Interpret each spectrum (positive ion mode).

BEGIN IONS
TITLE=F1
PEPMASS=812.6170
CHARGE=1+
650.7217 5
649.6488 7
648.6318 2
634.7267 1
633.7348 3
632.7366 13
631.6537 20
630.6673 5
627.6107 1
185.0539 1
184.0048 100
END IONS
Ion formula probably C46H87NO8P+. A better scan would help confirm this. Much of the strong signal is not assigned to this ion. Retention time: 1286 s.

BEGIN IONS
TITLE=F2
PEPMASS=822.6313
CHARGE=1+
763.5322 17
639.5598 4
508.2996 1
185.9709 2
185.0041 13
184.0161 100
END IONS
A weak lead: PC O-40:6, C48H86NO7P, [M+H]+. What was isolated is the M+2 isotope of that ion. Retention time: 1306 s.

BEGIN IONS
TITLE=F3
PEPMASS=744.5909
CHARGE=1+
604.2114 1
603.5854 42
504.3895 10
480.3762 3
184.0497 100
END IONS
Ion formula probably C42H83NO7P+. A better scan would help confirm this. Retention time: 1307 s.
Fragment ions: 603.5854 C37H80O3P+

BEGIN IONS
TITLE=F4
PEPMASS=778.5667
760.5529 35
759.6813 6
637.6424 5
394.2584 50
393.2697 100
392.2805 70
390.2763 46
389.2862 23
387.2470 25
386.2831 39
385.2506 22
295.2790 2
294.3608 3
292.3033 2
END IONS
Ion formula probably C45H79NO7P+. What was isolated is the M+2 isotope of that ion. Retention time: 1311 s.

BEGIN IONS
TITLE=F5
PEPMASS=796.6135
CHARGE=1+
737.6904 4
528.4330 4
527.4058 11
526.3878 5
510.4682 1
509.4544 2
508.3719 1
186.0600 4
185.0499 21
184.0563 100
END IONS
Ion formula probably C44H86NNaO7P+. What was isolated is the M+2 isotope of that ion. Retention time: 1314 s.

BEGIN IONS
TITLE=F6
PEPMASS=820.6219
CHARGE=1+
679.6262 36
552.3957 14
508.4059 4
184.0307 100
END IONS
Probably PC O-40:6, C48H86NO7P, as [M+H]+. A better scan would help confirm this. Retention time: 1317 s.
Fragment ions: 552.3957 C32H57O5P+•

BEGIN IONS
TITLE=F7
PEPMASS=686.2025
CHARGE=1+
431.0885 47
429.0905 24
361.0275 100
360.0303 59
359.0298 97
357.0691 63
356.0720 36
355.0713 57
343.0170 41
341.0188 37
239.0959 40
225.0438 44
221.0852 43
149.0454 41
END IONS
Reads as siloxane background ion. Retention time: 1318 s.

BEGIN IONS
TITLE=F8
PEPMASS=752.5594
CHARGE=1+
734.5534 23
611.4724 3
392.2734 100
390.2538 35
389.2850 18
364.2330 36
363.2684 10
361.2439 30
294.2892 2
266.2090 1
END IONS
Ion formula probably C43H79NO7P+. Retention time: 1320 s.
Fragment ions: 363.2684 C26H35O+ | 389.2850 C28H37O+

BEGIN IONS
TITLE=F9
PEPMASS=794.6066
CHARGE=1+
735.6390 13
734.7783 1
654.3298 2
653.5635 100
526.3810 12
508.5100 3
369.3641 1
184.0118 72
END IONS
A weak lead: PC O-36:2, C44H86NO7P, [M+Na]+. A better scan would help confirm this. Retention time: 1320 s.
Fragment ions: 526.3810 C30H55O5P+•

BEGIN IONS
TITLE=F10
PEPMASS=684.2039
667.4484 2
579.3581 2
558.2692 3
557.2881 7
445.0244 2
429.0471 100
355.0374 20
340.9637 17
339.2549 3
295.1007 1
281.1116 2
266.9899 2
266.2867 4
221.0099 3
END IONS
Reads as siloxane background ion. A better scan would help confirm this. Retention time: 1327 s.

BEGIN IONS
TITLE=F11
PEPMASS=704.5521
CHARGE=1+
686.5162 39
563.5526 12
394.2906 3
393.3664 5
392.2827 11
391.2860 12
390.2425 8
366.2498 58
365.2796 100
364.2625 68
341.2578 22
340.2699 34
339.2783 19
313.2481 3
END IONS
Ion formula probably C39H77NO7P+. What was isolated is the M+2 isotope of that ion. Retention time: 1329 s.

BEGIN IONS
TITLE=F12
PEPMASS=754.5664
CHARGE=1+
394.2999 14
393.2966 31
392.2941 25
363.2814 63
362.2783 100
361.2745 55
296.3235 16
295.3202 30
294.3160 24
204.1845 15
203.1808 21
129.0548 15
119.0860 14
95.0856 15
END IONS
Small ions: 129.0548 C6H9O3+, 119.0860 C9H11+, 95.0856 C7H11+. No confident formula. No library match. Retention time: 1331 s.

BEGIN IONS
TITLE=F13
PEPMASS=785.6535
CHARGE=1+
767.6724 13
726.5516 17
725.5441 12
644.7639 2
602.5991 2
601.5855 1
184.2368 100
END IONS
Ion formula probably C45H90N2O6P+. Much of the strong signal is not assigned to this ion. Retention time: 1343 s.

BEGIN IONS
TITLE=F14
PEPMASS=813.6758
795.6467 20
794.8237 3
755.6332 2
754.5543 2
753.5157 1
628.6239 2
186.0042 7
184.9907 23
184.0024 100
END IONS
Ion formula probably C47H92N2O6P+. What was isolated is the M+2 isotope of that ion. Retention time: 1353 s.

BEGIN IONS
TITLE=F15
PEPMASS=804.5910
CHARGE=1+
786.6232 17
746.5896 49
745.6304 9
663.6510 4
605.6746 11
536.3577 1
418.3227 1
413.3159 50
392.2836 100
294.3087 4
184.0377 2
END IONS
Ion formula probably C47H83NO7P+. A better scan would help confirm this. Retention time: 1360 s.

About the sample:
Source: Homo sapiens
Mass spectrometer: LTQ Orbitrap Velos
Study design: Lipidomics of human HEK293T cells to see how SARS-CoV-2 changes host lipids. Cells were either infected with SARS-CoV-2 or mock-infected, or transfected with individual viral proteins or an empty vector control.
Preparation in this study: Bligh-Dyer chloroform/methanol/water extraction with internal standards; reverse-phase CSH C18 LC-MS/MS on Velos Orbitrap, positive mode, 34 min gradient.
Sample metadata: strain: HEK293T-ACE2; material: cells; treatment: SARS-CoV-2 infection (USA-WA1/2020)
Study: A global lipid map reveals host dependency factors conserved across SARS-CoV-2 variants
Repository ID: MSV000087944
